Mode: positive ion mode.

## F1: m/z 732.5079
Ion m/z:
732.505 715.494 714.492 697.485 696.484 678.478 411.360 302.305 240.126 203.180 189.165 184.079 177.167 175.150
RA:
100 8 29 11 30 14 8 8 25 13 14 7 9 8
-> Mass differences fit H2O to 714.492, 2 H2O to 696.484, 3 H2O to 678.478. Best ion formula, uncertain: C42H70NO9+. Elutes at 431 s.

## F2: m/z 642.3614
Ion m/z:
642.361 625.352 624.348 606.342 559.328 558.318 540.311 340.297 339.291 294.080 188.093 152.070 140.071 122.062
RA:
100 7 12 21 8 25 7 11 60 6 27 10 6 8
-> Mass differences fit H2O to 624.348, 2 H2O to 606.342. Ranked ion formulas (unconfirmed): C43H48NO4+ (score 0.80, explains 93%). The first would be C43H47NO4 as [M+H]+. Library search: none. Elutes at 450 s.

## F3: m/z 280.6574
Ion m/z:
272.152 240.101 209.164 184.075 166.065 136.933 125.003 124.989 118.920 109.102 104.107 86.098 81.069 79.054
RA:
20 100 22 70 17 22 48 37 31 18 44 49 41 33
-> Likely inorganic or metal-containing ion. This scan alone may not settle the call. Elutes at 460 s.

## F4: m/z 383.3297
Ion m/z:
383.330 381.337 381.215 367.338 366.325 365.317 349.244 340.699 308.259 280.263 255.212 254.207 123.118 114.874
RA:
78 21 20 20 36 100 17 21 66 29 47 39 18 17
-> Mass differences fit H2O to 365.317. By mass alone: 123.118 C9H15+. Ranked ion formulas (unconfirmed): C22H43N2O3+ (score 0.61, explains 44%). The first would be C22H42N2O3 as [M+H]+. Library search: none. Elutes at 486 s.

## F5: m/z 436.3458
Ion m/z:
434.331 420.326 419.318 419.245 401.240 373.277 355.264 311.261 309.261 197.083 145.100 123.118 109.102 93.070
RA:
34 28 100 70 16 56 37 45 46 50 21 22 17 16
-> Mass differences fit NH3 to 419.318. Best ion formula, uncertain: C26H46NO4+. Elutes at 488 s.

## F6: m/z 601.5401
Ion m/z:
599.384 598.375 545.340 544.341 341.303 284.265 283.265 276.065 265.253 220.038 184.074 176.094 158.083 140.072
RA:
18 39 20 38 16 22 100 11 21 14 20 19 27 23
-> Best ion formula, uncertain: C36H73O6+. Much of the strong signal is not assigned to this ion. Elutes at 512 s.

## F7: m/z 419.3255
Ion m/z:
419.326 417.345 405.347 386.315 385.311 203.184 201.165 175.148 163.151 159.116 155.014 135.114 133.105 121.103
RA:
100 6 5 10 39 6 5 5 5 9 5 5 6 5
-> By mass alone: 121.103 C9H13+. No confident formula. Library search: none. Elutes at 520 s.

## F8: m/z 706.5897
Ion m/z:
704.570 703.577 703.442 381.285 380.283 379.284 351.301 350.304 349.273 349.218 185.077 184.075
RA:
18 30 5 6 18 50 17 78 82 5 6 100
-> Ranked ion formulas (unconfirmed): C38H81N3O6P+ (score 0.09, explains 87%). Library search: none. Elutes at 600 s.

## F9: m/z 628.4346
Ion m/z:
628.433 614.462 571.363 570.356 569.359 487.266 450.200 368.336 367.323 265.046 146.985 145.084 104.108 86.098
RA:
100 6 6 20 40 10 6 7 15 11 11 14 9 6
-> Mass differences fit C3H9N to 569.359. Tentatively the lipid LPC 24:1 (C32H64NO7P, [M+Na]+). Elutes at 631 s.

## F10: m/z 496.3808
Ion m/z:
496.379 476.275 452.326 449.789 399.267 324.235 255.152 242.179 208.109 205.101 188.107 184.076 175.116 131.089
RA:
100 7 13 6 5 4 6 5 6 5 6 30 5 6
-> No confident formula. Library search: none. Elutes at 684 s.

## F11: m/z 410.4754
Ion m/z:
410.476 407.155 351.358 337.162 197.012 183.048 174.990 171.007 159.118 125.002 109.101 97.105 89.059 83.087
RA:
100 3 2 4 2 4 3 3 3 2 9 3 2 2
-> By mass alone: 159.118 C12H15+, 89.059 C4H9O2+, 83.087 C6H11+. Often a marker: 89.059 (polyethylene glycol unit); isomers are possible. No confident formula. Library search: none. Elutes at 697 s.

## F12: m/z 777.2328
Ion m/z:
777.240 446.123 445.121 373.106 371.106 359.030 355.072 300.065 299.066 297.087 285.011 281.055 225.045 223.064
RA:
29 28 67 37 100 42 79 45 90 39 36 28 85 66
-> Likely siloxane background ion. Elutes at 769 s.

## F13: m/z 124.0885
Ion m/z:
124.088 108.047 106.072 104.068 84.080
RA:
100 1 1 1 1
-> Best ion formula, uncertain: C6H10N3+. This scan alone may not settle the call. Elutes at 789 s.

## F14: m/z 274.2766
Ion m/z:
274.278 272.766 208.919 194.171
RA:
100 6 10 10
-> Best ion formula, uncertain: C16H36NO2+. Elutes at 807 s.

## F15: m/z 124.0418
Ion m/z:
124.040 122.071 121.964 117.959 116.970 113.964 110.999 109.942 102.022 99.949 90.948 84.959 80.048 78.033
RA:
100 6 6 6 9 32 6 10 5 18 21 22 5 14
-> Likely inorganic or metal-containing ion. Elutes at 901 s.

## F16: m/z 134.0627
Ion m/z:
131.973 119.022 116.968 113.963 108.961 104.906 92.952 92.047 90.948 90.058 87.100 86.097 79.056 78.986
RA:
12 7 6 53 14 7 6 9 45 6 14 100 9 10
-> By mass alone: 86.097 C5H12N+, 79.056 C6H7+. Often a marker: 86.097 (leucine or isoleucine immonium); isomers are possible. No confident formula. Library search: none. Elutes at 901 s.

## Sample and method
Source: Mus musculus
Mass spectrometer: maXis
Preparation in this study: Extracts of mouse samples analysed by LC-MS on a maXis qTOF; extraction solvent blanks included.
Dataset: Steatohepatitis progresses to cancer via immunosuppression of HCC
